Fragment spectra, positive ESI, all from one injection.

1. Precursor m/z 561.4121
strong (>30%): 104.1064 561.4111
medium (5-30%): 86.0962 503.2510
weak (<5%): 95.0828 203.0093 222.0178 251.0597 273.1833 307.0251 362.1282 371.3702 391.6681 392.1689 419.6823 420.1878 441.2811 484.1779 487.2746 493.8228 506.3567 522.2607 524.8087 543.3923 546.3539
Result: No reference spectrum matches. No confident formula. Low-mass fragments fit 104.1064 C5H14NO+, 86.0962 C5H12N+. Observed at 708 s.

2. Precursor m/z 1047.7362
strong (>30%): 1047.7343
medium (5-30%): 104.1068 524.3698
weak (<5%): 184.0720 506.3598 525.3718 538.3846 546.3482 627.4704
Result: Ion formula C52H109N2O14P2+; adduct and structure open. Observed at 708 s.

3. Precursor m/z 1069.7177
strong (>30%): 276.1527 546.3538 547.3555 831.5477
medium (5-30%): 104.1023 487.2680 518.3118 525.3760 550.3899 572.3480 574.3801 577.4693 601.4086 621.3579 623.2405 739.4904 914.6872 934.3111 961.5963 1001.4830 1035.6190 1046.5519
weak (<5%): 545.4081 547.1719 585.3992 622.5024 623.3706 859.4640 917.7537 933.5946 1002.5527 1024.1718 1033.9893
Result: Ion formula probably C52H108N2NaO14P2+. This ion alone may not settle the call. Observed at 711 s.

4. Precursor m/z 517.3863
strong (>30%): 237.1454 [C12H22NaO3+] 517.3845 [precursor]
medium (5-30%): 104.1075 238.1478 239.1607 [C12H24NaO3+] 301.2064 303.2290 [C18H32NaO2+] 321.2410 405.1827 459.2459
weak (<5%): 90.9773 219.1343 245.1538 247.1689 461.2426 499.3801
Result: Ion formula probably C30H54NaO5+. This ion alone may not settle the call. Estimated probability 0.79. Observed at 722 s.

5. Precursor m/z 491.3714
strong (>30%): 491.3702 [precursor]
medium (5-30%): 211.1302 [C10H20NaO3+]
weak (<5%): 209.1120 212.1331 239.1621 [C12H24NaO3+] 275.1989 303.2290 [C18H32NaO2+ (C10H20O3 lost)]
Result: Ion formula probably C28H52NaO5+. This ion alone may not settle the call. Estimated probability 0.69. Observed at 715 s.

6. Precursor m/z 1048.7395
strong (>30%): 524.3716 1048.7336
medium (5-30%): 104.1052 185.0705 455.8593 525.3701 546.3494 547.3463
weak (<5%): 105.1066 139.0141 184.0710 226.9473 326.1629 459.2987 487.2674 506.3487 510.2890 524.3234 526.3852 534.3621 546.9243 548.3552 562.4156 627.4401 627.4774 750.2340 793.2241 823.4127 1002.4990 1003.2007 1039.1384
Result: Ion formula C52H109N2O14P2+; adduct and structure open. What was isolated is the M+1 isotope of that ion. Observed at 709 s.

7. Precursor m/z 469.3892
strong (>30%): 415.3576 [C28H47O2+ (3 H2O lost)] 433.3669 [C28H49O3+ (2 H2O lost)]
medium (5-30%): 57.0699 [C4H9+] 69.0704 [C5H9+] 71.0848 [C5H11+] 81.0704 [C6H9+] 83.0855 [C6H11+] 85.0286 [C4H5O2+] 85.1010 [C6H13+] 95.0847 [C7H11+] 97.1008 [C7H13+] 111.1166 [C8H15+] 121.1009 [C9H13+] 133.1009 [C10H13+] 135.1172 [C10H15+] 149.1319 [C11H17+] 153.1262 [C10H17O+] 165.1263 [C11H17O+] 247.2416 [C18H31+] 279.2306 [C18H31O2+ (C10H22O3 lost)] 291.2335 391.3556 [C26H47O2+ (C2H6O3 lost)] 397.3446 [C28H45O+ (H8O4 lost)] 405.3730 [C27H49O2+ (CH2O2 + H2O lost)] 416.3616 434.3712
weak (<5%): 43.0548 [C3H7+] 103.0382 [C4H7O3+] 109.1008 [C8H13+] 123.1165 [C9H15+] 125.1324 161.1330 [C12H17+] 189.1612 317.2826 331.3347 349.3437
Result: Ion formula probably C28H53O5+. Estimated probability 0.71. Observed at 716 s.

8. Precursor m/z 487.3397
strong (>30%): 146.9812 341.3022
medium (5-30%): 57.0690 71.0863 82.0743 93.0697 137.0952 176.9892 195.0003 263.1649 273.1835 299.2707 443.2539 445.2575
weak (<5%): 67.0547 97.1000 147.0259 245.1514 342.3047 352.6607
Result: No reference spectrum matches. No confident formula. Low-mass fragments fit 93.0697 C7H9+, 57.0690 C4H9+. Observed at 706 s.

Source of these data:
Species: Homo sapiens
Mass spectrometer: 6545 Q-TOF LC/MS
Study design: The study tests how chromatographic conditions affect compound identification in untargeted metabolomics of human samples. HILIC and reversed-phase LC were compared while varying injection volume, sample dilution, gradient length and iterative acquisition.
Run details: method: reversed-phase LC; dose: 5 uL injection
Data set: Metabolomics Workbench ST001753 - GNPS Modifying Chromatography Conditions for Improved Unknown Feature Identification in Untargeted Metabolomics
